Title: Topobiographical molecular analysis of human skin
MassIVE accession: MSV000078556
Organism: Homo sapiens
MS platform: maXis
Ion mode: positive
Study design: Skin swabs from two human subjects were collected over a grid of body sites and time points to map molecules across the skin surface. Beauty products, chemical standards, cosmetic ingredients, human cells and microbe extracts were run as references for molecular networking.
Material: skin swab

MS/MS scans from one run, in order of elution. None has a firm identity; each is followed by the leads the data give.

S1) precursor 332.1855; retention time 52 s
  149.060:100% "C9H9O2+ loss of C10H17NO2"
  105.034:20% "C7H5O+"
  150.064:11%
Result: Ion formula probably C19H26NO4+. Likely class: Benzene and substituted derivatives. Confidence 0.76.

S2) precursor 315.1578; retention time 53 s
  149.060:100% "C9H9O2+ loss of C10H14O2"
  150.062:26%
  105.033:22% "C7H5O+"
  106.035:5%
  181.054:5%
  187.173:5%
  260.219:5%
  89.980:5%
  187.110:5% "C13H15O+ loss of C6H8O3"
  295.205:5%
Result: Ion formula probably C19H23O4+. Another ion of the same compound would help confirm this. Confidence 0.73.

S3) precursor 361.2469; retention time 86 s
  163.075:100% "C10H11O2+ loss of C11H22N2O"
  105.033:82% "C7H5O+"
  164.079:24%
  230.108:18%
  183.107:15%
  282.082:14%
  271.104:12%
  245.066:11%
  283.129:9%
  121.992:9%
Result: Ion formula probably C21H33N2O3+. Confidence 0.69.

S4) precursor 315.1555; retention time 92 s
  149.059:100% "C9H9O2+ loss of C8H15NaO2"
  105.032:26%
  150.061:10%
  148.819:6%
  106.037:5%
  260.216:5%
  272.150:5%
  283.132:5% "C16H20NaO3+ loss of CH4O"
  315.159:5%
  131.078:4%
Result: Ion formula probably C17H24NaO4+. Confidence 0.54.
Ranked candidates for C17H24O4 [M+Na]+: 2-octanoyloxyethyl benzoate, CCCCCCCC(=O)OCCOC(=O)c1ccccc1 (0.19); 2-(2-ethylhexanoyloxy)ethyl benzoate, CCCCC(CC)C(=O)OCCOC(=O)c1ccccc1 (0.05); other (0.76)

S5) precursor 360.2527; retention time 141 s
  163.075:100% "C10H11O2+ loss of C12H23NO"
  105.033:22% "C7H5O+"
  229.118:20% "C15H17O2+ loss of C7H17NO"
  231.170:19%
  342.202:12%
  342.155:11%
  201.124:10% "C14H17O+ loss of C8H17NO2"
  120.080:9% "C8H10N+"
  186.103:8%
  306.694:7%
Result: Ion formula probably C22H34NO3+. Confidence 0.69.

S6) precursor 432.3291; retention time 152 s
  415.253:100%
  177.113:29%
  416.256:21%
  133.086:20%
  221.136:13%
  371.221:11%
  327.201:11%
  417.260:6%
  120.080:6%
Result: Ion formula probably C23H46NO6+. The call may need more than this one scan. Much of the strong signal is not assigned to this ion.

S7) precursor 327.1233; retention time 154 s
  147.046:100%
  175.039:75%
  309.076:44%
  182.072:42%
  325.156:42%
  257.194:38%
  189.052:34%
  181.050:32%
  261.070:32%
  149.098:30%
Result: Ion formula probably C19H19O5+. A better scan would help confirm this.

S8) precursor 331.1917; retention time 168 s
  287.127:100% "C17H19O4+ loss of C3H8"
  149.059:88% "C9H9O2+ loss of C11H18O2"
  151.075:73% "C9H11O2+ loss of C11H16O2"
  313.140:42%
  255.099:34%
  285.111:33%
  105.033:32% "C7H5O+"
  165.070:32% "C13H9+ loss of C7H18O4"
  189.090:29% "C12H13O2+ loss of C8H14O2"
  288.130:26%
Result: Ion formula probably C20H27O4+. A better scan would help confirm this. Confidence 0.78.

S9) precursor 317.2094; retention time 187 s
  149.059:100% "C9H9O2+ loss of C11H20O"
  105.034:59% "C7H5O+"
  107.050:23% "C7H7O+"
  150.060:20%
  281.174:15%
  221.147:14%
  185.076:14%
  284.102:14%
  198.159:12%
  183.105:12%
Result: Ion formula probably C20H29O3+. A better scan would help confirm this. Confidence 0.70.
Ranked candidates for C20H28O3 [M+H]+: CC(C)c1cc(C=O)c(C2(C)CCCC(C)(C)C2C=O)cc1O (0.24); other (0.76)

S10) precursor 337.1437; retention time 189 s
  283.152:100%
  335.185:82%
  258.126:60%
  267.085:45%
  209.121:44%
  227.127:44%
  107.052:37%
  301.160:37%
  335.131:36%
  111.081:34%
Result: Ion formula probably C19H22NaO4+. Another ion of the same compound would help confirm this.

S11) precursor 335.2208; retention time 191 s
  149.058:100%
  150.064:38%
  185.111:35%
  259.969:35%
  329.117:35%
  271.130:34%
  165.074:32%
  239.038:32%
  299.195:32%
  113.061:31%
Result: Ion formula probably C18H32NaO4+. Another ion of the same compound would help confirm this. Much of the strong signal is not assigned to this ion.

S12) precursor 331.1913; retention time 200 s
  149.059:100% "C9H9O2+ loss of C11H18O2"
  287.126:46% "C17H19O4+ loss of C3H8"
  151.075:19% "C9H11O2+ loss of C11H16O2"
  313.142:18%
  137.060:14% "C8H9O2+ loss of C12H18O2"
  165.071:13% "C13H9+ loss of C7H18O4"
  285.110:13%
  105.035:12%
  227.103:11% "C15H15O2+ loss of C5H12O2"
  255.101:11%
Result: Ion formula probably C20H27O4+. Confidence 0.68.

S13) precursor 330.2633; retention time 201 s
  149.059:100% "C9H9O2+ loss of C9H27NO2"
  105.033:20% "C7H5O+"
  277.185:15%
  279.140:12%
  213.113:11%
  287.125:11%
  235.059:10%
  109.101:9% "C8H13+"
  150.061:8%
  151.077:8%
Result: Ion formula probably C18H36NO4+. Confidence 0.66.

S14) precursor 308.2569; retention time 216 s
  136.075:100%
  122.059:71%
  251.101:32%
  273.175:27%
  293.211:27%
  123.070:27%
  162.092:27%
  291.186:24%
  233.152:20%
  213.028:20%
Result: Ion formula probably C19H34NO2+.

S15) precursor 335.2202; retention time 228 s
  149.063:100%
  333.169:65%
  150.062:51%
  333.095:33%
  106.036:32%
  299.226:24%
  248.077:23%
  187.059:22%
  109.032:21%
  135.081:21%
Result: Ion formula probably C20H31O4+. A better scan would help confirm this.

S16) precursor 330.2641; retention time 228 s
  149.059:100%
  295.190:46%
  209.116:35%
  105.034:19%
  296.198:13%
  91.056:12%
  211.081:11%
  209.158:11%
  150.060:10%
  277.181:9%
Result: Ion formula probably C18H36NO4+. Much of the strong signal is not assigned to this ion.

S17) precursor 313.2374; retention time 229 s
  149.059:100% "C9H9O2+ loss of C9H24O2"
  105.033:37% "C7H5O+"
  209.117:27%
  295.192:24%
  211.168:18% "C13H23O2+ loss of C5H10O2"
  155.103:15%
  275.197:14%
  193.156:13% "C13H21O+ loss of C5H12O3"
  150.062:11%
  181.119:10%
Result: Ion formula probably C18H33O4+. A better scan would help confirm this. Confidence 0.77.

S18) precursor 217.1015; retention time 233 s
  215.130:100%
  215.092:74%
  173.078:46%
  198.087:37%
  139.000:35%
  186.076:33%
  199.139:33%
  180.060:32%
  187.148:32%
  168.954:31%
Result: Ion formula probably C9H17N2O2S+. A better scan would help confirm this.

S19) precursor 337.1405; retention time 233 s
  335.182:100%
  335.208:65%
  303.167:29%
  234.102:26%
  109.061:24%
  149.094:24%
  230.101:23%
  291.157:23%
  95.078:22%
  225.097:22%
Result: Ion formula probably C19H22NaO4+. Another ion of the same compound would help confirm this.

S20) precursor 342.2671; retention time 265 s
  163.075:100% "C10H11O2+ loss of C9H25NO2"
  105.033:46% "C7H5O+"
  249.182:18% "C16H25O2+ loss of C3H11NO2"
  268.190:15% "C15H26NO3+ loss of C4H10O"
  324.219:11%
  189.117:11%
  171.104:11%
  193.160:11%
  164.082:11%
  197.046:10%
Result: Ion formula probably C19H36NO4+. A better scan would help confirm this. Confidence 0.77.

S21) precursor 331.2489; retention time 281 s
  149.060:100% "C9H9O2+ loss of C9H26O3"
  171.102:85% "C9H15O3+ loss of C9H20O2"
  189.111:42% "C9H17O4+ loss of C9H18O"
  125.096:25% "C8H13O+"
  105.033:11% "C7H5O+"
  143.106:10% "C8H15O2+ loss of C10H20O3"
  279.194:10% "C17H27O3+ loss of CH8O2"
  150.063:9%
  172.105:8%
  295.195:7%
Result: [M+H]+ of C18H34O5; best candidate, uncertain: 9-(9-hydroxynonoxy)-9-oxononanoic acid, O=C(O)CCCCCCCC(=O)OCCCCCCCCCO. Confidence 0.62.
Ranked candidates for C18H34O5 [M+H]+: 9-(9-hydroxynonoxy)-9-oxononanoic acid, O=C(O)CCCCCCCC(=O)OCCCCCCCCCO (0.62); other (0.38)

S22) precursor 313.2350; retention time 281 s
  149.060:100% "C9H9O2+ loss of C9H24O2"
  279.194:34% "C17H27O3+ loss of CH6O"
  105.033:28% "C7H5O+"
  150.065:25%
  125.095:16% "C8H13O+ loss of C10H20O3"
  261.179:13%
  171.098:12%
  151.110:11% "C10H15O+ loss of C8H18O3"
  280.195:10%
  136.122:8%
Result: Ion formula probably C18H33O4+. Another ion of the same compound would help confirm this. Confidence 0.66.

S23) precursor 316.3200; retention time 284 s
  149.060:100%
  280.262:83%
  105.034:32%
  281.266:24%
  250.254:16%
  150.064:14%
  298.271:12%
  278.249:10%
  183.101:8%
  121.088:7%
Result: Ion formula probably C19H42NO2+. A better scan would help confirm this.

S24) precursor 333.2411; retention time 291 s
  149.060:100% "C9H9O2+ loss of C12H24O"
  105.033:35% "C7H5O+"
  150.065:22%
  316.286:11%
  279.232:9% "C18H31O2+ loss of C3H2O"
  317.288:7%
  171.098:7%
  147.113:6%
  139.079:6%
  225.219:6% "C15H29O+ loss of C6H4O2"
Result: Ion formula probably C21H33O3+. Confidence 0.55.

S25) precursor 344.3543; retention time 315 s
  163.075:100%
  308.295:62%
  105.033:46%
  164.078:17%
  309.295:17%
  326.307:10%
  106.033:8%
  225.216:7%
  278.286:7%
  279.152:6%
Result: Ion formula probably C21H46NO2+. A better scan would help confirm this.

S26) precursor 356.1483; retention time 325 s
  149.059:100% "C9H9O2+"
  105.034:27% "C7H5O+"
  339.256:11%
  160.990:9%
  293.212:5%
  189.128:5% "C13H17O+ loss of C7H5NO4"
  179.002:5%
  240.186:5%
  148.988:4%
  157.122:4%
Result: Ion formula probably C20H22NO5+. A better scan would help confirm this. Confidence 0.65.

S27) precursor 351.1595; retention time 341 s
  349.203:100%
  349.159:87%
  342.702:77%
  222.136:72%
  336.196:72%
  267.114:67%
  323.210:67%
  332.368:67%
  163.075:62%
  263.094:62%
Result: Ion formula probably C20H24NaO4+. Another ion of the same compound would help confirm this.

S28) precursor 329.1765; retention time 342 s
  149.059:100% "C9H9O2+ loss of C11H16O2"
  163.075:32% "C10H11O2+ loss of C10H14O2"
  119.048:26% "C8H7O+"
  105.033:22% "C7H5O+"
  164.083:9%
  91.054:6% "C7H7+"
  162.955:6%
  287.161:5% "C18H23O3+ loss of C2H2O"
  295.229:5%
  279.238:5%
Result: Ion formula probably C20H25O4+. Confidence 0.81.

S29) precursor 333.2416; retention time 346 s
  149.059:100% "C9H9O2+ loss of C12H24O"
  105.033:30% "C7H5O+"
  150.063:13%
  331.190:11%
  150.136:5%
  190.114:5%
  105.074:4%
  265.140:4%
  294.117:4%
Result: Ion formula probably C21H33O3+. A better scan would help confirm this. Confidence 0.71.

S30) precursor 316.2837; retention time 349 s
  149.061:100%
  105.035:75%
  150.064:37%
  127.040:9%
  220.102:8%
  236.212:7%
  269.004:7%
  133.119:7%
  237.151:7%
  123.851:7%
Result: Ion formula C18H38NO3+; adduct and structure open. A better scan would help confirm this.
